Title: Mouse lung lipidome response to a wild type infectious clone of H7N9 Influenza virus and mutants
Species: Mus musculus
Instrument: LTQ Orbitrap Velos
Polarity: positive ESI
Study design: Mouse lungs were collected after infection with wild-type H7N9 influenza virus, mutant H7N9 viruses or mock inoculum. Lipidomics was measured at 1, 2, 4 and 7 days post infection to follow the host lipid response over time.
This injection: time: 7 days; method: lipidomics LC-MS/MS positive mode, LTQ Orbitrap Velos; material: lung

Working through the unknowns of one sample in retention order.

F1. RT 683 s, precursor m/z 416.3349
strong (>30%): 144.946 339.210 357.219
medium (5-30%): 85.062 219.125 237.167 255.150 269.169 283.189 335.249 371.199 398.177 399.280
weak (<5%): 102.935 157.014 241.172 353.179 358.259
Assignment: Tentative composition C23H46NO5+. This scan alone may not settle the call.

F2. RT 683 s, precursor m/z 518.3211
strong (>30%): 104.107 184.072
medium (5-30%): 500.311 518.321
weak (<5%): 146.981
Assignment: Likely formula C26H48NO7P ([M+H]+, ion C26H49NO7P+). Class: Glycerophospholipids. Estimated probability 0.89.
Assigned peaks: 104.107 C5H14NO+ | 184.072 C5H15NO4P+ | 500.311 C26H47NO6P+ (loss of H2O) | 518.321 C26H49NO7P+ precursor

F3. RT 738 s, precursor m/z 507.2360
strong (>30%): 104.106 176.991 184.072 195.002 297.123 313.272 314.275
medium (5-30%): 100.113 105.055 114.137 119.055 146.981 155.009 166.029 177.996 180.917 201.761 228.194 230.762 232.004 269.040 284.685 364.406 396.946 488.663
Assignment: Small ions: 105.055 C4H9O3+, 104.106 C5H14NO+. Commonly read as 104.106 (choline), though other structures fit. No formula scored well. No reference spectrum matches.

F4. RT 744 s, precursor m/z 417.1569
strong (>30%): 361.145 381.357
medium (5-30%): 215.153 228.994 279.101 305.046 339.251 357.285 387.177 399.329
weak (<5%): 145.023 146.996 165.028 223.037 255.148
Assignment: Tentative composition C19H31O6P2+. This scan alone may not settle the call. Some main peaks are unassigned, so the spectrum may be mixed.

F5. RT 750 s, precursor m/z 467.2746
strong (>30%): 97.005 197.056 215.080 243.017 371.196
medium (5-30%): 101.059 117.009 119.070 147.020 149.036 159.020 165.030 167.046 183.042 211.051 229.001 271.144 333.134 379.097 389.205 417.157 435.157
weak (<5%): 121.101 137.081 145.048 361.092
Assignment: Small ions: 119.070 C5H11O3+, 101.059 C5H9O2+. No formula scored well. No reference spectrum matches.

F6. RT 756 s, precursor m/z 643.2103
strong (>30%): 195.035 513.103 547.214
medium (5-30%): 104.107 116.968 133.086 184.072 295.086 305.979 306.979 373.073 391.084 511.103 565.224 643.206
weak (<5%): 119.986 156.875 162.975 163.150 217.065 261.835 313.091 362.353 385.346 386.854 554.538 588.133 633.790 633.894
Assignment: Small ions: 133.086 C6H13O3+, 104.107 C5H14NO+. No formula scored well. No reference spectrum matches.

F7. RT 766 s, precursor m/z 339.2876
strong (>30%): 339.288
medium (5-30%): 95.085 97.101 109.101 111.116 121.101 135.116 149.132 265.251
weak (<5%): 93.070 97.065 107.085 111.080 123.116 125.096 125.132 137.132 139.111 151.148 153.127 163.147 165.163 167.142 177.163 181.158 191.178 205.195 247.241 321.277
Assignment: Likely formula C21H40O4 ([M+H-H2O]+, ion C21H39O3+). Estimated probability 0.84.
Assigned peaks: 93.070 C7H9+ | 95.085 C7H11+ | 97.065 C6H9O+ | 97.101 C7H13+ | 107.085 C8H11+ | 109.101 C8H13+ | 111.080 C7H11O+ | 111.116 C8H15+ | 121.101 C9H13+ | 123.116 C9H15+ | 125.096 C8H13O+ | 125.132 C9H17+ | 135.116 C10H15+ | 137.132 C10H17+ | 139.111 C9H15O+ | 149.132 C11H17+ | 151.148 C11H19+ | 153.127 C10H17O+ | 163.147 C12H19+ | 165.163 C12H21+ | 167.142 C11H19O+ | 177.163 C13H21+ | 181.158 C12H21O+ | 191.178 C14H23+ | 205.195 C15H25+ | 247.241 C18H31+ (loss of C3H8O3) | 265.251 C18H33O+ (loss of C3H6O2) | 321.277 C21H37O2+ (loss of H2O) | 339.288 C21H39O3+ precursor

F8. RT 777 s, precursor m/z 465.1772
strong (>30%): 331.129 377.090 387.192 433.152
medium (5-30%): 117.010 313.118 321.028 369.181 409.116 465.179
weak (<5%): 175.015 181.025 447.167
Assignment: Neutral losses: CH4O to 433.152, C4H8 to 409.116. Tentative formulas, best first: C20H35O8P2+ (score 0.64, explains 98%). The first would be C20H34O8P2 as [M+H]+. Under C20H35O8P2+: assigned ions: 447.167 C20H33O7P2+, 433.152 C19H31O7P2+, 409.116 C16H27O8P2+, 377.090 C15H23O7P2+, 369.181 C19H30O5P+, 321.028 C11H15O7P2+, 313.118 C15H22O5P+, 181.025 C5H10O5P+. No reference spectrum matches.

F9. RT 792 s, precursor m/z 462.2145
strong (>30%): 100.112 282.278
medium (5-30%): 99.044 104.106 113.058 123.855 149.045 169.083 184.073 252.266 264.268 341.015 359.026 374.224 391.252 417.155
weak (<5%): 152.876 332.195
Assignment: Small ions: 104.106 C5H14NO+, 100.112 C6H14N+, 99.044 C5H7O2+. No formula scored well. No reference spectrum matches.

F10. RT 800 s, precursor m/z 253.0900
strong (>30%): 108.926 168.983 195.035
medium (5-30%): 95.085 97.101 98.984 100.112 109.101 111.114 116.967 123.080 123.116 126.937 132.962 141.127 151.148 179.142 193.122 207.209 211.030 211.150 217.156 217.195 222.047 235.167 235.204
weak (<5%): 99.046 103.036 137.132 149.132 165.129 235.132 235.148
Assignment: Small ions: 123.116 C9H15+, 123.080 C8H11O+, 109.101 C8H13+, 97.101 C7H13+, 95.085 C7H11+. No formula scored well. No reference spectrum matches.

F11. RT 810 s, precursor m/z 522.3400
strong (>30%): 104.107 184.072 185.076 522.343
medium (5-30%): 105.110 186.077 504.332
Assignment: Tentative composition C26H51NO7P+. The selected precursor is its M+2 isotope peak. Estimated probability 0.56.

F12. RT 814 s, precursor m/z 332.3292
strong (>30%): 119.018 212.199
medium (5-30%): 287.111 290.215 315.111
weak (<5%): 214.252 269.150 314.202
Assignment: The ion is C23H42N+. This scan alone may not settle the call. Some main peaks are unassigned, so the spectrum may be mixed.

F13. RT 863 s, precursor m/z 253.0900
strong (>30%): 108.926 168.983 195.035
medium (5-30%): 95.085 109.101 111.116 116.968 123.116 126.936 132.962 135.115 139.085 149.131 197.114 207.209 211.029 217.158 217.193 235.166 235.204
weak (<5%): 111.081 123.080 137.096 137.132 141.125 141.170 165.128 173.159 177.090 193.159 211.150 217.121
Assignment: Small ions: 149.131 C11H17+, 123.116 C9H15+, 111.116 C8H15+, 109.101 C8H13+, 95.085 C7H11+. No formula scored well. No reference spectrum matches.

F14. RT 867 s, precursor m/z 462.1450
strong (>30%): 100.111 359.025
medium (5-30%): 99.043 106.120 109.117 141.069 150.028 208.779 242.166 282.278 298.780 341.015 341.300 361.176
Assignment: Small ions: 141.069 C11H9+, 100.111 C6H14N+. No formula scored well. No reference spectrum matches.

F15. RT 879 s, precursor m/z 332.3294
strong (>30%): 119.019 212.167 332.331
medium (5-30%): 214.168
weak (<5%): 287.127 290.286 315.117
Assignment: Tentative composition C23H42N+. This scan alone may not settle the call. Some main peaks are unassigned, so the spectrum may be mixed.

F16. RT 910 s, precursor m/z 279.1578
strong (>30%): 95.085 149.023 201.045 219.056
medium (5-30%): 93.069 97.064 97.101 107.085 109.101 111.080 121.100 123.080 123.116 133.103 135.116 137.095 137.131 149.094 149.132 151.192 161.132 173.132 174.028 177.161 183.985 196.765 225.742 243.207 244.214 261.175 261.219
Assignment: Likely formula C16H22O4 ([M+H]+, ion C16H23O4+). Class: Benzene and substituted derivatives. Estimated probability 0.97.
Chance of each structure for C16H22O4 [M+H]+: Dibutyl phthalate, CCCCOC(=O)c1ccccc1C(=O)OCCCC: 0.30 | Diisobutyl phthalate, CC(C)COC(=O)c1ccccc1C(=O)OCC(C)C: 0.07 | other: 0.63
Assigned peaks: 93.069 C7H9+ | 95.085 C7H11+ | 97.064 C6H9O+ | 97.101 C7H13+ | 107.085 C8H11+ | 109.101 C8H13+ | 111.080 C7H11O+ | 121.100 C9H13+ | 123.080 C8H11O+ | 123.116 C9H15+ | 135.116 C10H15+ | 137.095 C9H13O+ | 137.131 C10H17+ | 149.023 C8H5O3+ | 149.132 C11H17+ | 161.132 C12H17+ | 173.132 C13H17+
